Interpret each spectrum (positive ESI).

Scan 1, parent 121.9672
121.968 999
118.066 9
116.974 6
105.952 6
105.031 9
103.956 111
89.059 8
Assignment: Reads as inorganic or metal-containing ion. Confidence 0.65. Observed at 742 s.

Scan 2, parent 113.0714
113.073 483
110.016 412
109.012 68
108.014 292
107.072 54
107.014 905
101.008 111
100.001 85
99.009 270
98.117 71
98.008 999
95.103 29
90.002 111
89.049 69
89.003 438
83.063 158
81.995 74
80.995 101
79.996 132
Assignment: Losses from the precursor: CH2O to 83.063. Observed at 750 s.

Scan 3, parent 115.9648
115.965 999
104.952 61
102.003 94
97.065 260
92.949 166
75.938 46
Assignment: Reads as inorganic or metal-containing ion. A better scan would help confirm this. Confidence 0.71. Observed at 748 s.

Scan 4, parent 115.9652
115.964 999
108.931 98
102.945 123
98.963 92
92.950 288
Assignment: Reads as inorganic or metal-containing ion. Confidence 0.65. Observed at 753 s.

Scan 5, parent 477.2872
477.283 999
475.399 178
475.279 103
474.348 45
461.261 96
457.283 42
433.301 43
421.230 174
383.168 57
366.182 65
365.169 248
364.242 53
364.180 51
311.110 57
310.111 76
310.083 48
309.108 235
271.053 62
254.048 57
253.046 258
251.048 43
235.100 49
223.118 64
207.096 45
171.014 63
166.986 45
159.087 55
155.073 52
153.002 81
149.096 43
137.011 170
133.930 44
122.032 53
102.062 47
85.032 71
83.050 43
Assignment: Losses from the precursor: CO2 to 433.301, C4H8 to 421.230. Observed at 760 s.

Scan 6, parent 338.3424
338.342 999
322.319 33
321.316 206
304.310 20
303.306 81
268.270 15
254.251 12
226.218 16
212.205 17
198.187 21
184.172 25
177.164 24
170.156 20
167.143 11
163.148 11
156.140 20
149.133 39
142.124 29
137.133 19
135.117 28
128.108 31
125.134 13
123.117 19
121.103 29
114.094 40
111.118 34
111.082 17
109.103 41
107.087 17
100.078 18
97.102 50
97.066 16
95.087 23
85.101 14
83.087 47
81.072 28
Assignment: No annotation. Observed at 754 s.

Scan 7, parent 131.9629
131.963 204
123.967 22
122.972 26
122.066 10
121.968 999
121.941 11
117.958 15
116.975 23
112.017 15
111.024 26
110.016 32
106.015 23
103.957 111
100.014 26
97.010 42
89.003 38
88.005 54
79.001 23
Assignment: Reads as inorganic or metal-containing ion. Confidence 0.80. Observed at 767 s.

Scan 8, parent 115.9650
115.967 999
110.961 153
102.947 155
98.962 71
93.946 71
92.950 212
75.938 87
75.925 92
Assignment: Reads as inorganic or metal-containing ion. Confidence 0.80. Observed at 757 s.

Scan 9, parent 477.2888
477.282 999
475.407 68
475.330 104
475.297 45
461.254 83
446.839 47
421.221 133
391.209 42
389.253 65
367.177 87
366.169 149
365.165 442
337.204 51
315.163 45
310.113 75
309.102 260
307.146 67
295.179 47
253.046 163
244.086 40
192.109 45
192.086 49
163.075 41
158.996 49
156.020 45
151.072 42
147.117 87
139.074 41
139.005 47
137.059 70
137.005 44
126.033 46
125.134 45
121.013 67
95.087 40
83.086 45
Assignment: Unassigned. Observed at 761 s.

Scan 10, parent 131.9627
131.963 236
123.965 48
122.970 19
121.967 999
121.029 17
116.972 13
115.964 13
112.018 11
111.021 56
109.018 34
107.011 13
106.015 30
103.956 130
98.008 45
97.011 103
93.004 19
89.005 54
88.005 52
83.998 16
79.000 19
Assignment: Reads as inorganic or metal-containing ion. Confidence 0.80. Observed at 768 s.

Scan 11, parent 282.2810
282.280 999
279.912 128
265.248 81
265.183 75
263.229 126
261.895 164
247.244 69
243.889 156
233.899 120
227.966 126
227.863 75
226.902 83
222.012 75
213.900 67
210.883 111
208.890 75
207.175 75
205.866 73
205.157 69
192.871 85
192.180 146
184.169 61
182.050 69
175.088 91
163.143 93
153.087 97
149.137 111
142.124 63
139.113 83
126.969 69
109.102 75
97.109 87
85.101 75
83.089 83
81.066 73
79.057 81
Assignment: Ion formula C18H36NO+; adduct and structure open. A better scan would help confirm this. Observed at 764 s.

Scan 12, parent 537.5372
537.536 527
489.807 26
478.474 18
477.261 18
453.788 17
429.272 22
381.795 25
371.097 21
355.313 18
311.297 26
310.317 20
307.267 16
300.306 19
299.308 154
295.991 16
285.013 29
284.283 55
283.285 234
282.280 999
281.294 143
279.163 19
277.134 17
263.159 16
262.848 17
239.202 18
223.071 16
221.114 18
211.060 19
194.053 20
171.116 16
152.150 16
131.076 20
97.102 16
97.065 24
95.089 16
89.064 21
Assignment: Formula candidates: C34H69N2O2+ (score 0.15, explains 44%). Observed at 744 s.

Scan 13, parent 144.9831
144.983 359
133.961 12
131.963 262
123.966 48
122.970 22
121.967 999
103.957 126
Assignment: Ion formula probably C5H2N2NaS+. A better scan would help confirm this. Some main peaks are unassigned, so the spectrum may be mixed. Observed at 747 s.

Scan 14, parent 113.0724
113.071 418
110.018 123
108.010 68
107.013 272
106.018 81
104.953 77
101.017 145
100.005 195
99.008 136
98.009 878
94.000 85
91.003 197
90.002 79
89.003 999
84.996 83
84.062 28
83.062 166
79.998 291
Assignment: Losses from the precursor: CH2O to 83.062. Observed at 751 s.

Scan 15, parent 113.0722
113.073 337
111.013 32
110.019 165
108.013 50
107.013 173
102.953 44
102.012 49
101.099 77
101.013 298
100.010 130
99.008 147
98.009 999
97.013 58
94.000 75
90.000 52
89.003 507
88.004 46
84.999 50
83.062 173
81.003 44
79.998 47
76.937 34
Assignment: Losses from the precursor: CH2O to 83.062. Observed at 752 s.

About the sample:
Organism: Mus musculus
MS platform: maXis 4G
Preparation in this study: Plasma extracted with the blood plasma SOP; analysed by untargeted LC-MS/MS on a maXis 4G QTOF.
Group: germ-free mouse
Data set: Nobel twin study blood plasma
